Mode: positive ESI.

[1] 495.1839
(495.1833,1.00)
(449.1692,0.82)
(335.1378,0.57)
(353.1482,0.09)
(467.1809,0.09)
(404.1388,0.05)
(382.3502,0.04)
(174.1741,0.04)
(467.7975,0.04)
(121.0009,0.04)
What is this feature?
Tentative composition C22H32NaO11+. This scan alone may not settle the call. Some main peaks are unassigned, so the spectrum may be mixed. Eluted at 290 s.

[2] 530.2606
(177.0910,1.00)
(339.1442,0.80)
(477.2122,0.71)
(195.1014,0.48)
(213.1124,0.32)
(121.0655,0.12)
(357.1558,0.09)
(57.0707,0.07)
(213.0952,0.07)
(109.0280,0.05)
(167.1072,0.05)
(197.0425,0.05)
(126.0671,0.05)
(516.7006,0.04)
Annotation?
By mass alone: 167.1072 C10H15O2+, 121.0655 C8H9O+, 109.0280 C6H5O2+. Formula: undetermined. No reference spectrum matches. Eluted at 293 s.

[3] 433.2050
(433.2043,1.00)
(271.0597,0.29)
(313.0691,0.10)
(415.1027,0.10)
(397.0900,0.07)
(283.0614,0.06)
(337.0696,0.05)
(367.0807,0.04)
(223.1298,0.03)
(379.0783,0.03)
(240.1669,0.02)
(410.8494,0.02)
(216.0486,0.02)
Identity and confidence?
The ion is C18H34NaO10+. This ion alone may not settle the call. Eluted at 297 s.

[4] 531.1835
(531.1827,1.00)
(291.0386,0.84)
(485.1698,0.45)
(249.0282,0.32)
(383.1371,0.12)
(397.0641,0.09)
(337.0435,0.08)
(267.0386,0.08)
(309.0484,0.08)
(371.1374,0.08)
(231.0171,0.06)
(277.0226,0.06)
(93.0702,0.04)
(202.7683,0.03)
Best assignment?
Tentative composition C25H32NaO11+. This scan alone may not settle the call. Some main peaks are unassigned, so the spectrum may be mixed. Eluted at 302 s.

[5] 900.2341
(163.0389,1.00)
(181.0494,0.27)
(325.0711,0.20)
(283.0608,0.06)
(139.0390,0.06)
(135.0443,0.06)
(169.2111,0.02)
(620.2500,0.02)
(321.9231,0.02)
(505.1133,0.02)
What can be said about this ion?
Tentative composition C45H42NO19+. Confidence 0.81. Eluted at 306 s.
Assigned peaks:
- m/z 135.0443 C8H7O2+
- m/z 139.0390 C7H7O3+
- m/z 163.0389 C9H7O3+
- m/z 181.0494 C9H9O4+
- m/z 283.0608 C16H11O5+
- m/z 325.0711 C18H13O6+

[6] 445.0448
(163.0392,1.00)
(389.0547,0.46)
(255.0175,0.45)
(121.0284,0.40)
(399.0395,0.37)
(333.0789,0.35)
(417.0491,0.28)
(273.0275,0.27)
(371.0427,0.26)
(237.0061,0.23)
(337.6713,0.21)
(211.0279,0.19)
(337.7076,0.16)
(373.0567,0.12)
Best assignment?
Precursor loses CO to 417.0491, CH2O2 to 399.0395. Formula candidates: C17H17O12S+ (72% of fragment height). The first would be C17H16O12S as [M+H]+. If C17H17O12S+: main product ions: 417.0491 C16H17O11S+, 399.0395 C16H15O10S+, 389.0547 C15H17O10S+, 371.0427 C15H15O9S+, 255.0175 C7H11O8S+, 237.0061 C7H9O7S+, 211.0279 C6H11O6S+, 163.0392 C9H7O3+, 121.0284 C7H5O2+. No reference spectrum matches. Eluted at 312 s.

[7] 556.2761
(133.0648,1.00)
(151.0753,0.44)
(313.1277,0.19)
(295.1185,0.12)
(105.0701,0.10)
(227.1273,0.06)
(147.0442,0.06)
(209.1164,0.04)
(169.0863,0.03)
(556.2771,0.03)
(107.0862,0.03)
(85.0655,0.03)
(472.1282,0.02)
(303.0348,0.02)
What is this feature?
Tentative composition C27H42NO11+. This scan alone may not settle the call. Confidence 0.83. Eluted at 317 s.
Assigned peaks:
- m/z 105.0701 C8H9+
- m/z 133.0648 C9H9O+
- m/z 147.0442 C9H7O2+
- m/z 151.0753 C9H11O2+
- m/z 227.1273 C12H19O4+
- m/z 295.1185 C15H19O6+
- m/z 313.1277 C15H21O7+
- m/z 556.2771 C27H42NO11+ precursor

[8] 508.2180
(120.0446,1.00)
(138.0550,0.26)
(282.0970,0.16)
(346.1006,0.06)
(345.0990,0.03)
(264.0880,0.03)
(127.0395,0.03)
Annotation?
Tentative composition C25H34NO10+. This scan alone may not settle the call. Confidence 0.78. Eluted at 329 s.
Assigned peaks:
- m/z 282.0970 C13H16NO6+

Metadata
Species named by the depositors: Viridiplantae
Acquired on: Orbitrap Fusion
Study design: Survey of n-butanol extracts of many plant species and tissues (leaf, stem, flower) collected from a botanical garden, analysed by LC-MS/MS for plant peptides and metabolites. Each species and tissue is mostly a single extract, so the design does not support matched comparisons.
Setting: botanical garden, adult live plants
Material: leaf
Data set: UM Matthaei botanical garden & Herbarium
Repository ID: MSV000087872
